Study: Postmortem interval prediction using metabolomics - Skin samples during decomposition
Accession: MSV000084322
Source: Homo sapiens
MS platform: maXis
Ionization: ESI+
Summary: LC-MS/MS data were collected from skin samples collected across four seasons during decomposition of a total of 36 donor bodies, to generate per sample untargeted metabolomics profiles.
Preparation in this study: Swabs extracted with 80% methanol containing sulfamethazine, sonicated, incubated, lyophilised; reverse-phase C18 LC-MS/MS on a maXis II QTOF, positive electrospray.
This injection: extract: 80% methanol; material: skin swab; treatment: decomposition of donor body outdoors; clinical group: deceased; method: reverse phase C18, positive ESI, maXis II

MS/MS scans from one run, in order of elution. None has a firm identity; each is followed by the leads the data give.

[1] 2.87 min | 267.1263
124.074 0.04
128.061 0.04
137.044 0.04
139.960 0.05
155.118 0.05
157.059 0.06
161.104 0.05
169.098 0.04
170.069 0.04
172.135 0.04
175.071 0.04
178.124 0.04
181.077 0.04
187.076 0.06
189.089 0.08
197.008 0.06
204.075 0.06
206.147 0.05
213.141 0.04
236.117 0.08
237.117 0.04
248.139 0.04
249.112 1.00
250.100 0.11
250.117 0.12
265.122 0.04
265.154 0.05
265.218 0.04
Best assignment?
Tentatively fepitrizol, Cn1nc(-c2cccnc2)nc1-c1ccccc1CO (C15H14N4O, [M+H]+). This scan alone may not settle the call. Estimated probability 0.65.
Fragment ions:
- m/z 249.112 C15H13N4+ (H2O lost)
- m/z 181.077 C12H9N2+ (C3H6N2O lost)
Candidates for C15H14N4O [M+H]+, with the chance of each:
- fepitrizol, Cn1nc(-c2cccnc2)nc1-c1ccccc1CO, p=65%
- something else, p=35%

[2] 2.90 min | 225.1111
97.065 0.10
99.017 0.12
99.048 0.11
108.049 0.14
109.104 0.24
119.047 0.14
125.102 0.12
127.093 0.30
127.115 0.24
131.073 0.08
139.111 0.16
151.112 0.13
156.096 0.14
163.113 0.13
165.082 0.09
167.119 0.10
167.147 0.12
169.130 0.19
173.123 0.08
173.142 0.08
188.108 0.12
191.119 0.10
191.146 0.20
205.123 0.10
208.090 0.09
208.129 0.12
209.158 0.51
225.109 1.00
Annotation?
Precursor loses C2H2O3 to 151.112, C3H2O3 to 139.111. No formula scored well. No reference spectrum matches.

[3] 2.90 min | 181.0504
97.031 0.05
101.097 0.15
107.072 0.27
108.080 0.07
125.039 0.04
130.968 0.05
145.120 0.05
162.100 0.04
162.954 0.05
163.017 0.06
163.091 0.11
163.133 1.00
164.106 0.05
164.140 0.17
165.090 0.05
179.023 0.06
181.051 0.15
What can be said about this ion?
Ion formula probably C9H9O4+. This scan alone may not settle the call. Much of the strong signal is not assigned to this ion.

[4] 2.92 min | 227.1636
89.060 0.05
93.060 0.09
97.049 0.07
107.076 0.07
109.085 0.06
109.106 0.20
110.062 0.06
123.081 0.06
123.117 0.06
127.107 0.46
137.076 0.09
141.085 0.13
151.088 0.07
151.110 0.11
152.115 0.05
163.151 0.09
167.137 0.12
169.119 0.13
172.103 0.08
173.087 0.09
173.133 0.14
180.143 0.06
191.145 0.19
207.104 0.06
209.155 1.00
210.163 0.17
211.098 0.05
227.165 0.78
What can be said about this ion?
Ion C13H23O3+, likely [M+H]+ of C13H22O3; structure open. Estimated probability 0.76.
Fragment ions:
- m/z 227.165 precursor
- m/z 209.155 C13H21O2+ (H2O lost)
- m/z 191.145 C13H19O+ (2 H2O lost)
- m/z 173.133 C13H17+ (3 H2O lost)
- m/z 123.117 C9H15+
- m/z 123.081 C8H11O+

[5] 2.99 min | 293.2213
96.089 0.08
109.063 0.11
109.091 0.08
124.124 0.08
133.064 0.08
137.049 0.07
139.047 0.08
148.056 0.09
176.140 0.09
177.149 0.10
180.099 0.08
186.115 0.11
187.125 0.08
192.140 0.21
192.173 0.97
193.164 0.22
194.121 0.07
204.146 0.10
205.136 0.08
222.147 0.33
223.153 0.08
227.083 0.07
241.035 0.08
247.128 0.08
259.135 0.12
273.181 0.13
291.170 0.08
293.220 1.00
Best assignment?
Tentative formulas, best first: C17H29N2O2+ (score 0.13, explains 31%). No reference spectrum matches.

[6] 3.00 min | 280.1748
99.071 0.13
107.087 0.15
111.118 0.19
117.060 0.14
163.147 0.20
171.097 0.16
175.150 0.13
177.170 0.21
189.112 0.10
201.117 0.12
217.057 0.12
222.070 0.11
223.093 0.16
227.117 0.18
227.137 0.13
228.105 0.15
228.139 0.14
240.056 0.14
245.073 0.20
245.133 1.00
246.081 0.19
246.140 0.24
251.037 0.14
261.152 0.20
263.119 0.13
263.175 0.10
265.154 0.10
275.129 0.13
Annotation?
Composition C12H26NO6+; not identified further. This scan alone may not settle the call. Much of the strong signal is not assigned to this ion.

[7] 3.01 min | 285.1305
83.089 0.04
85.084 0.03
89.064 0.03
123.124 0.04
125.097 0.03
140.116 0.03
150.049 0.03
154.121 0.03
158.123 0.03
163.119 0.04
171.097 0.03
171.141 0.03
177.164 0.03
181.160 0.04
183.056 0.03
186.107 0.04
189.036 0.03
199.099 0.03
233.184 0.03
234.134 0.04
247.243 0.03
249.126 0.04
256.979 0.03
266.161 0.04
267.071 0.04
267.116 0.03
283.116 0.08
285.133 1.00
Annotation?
Composition C12H22NaO6+; not identified further. Another ion of the same compound would help confirm this.

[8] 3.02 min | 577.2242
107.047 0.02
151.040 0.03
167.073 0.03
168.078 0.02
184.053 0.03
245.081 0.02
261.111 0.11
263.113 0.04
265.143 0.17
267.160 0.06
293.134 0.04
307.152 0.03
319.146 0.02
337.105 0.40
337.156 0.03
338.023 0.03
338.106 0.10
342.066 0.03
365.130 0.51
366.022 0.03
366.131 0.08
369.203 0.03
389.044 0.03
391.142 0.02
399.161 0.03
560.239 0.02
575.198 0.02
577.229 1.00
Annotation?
Composition C27H38NaO12+; not identified further. Likely class: Lignan glycosides. Another ion of the same compound would help confirm this. Estimated probability 0.95.
Fragment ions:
- m/z 577.229 precursor
- m/z 391.142 C20H23O8+
- m/z 389.044 C16H14NaO10+
- m/z 337.105 C18H18NaO5+
- m/z 151.040 C8H7O3+
- m/z 107.047 C5H8NaO+
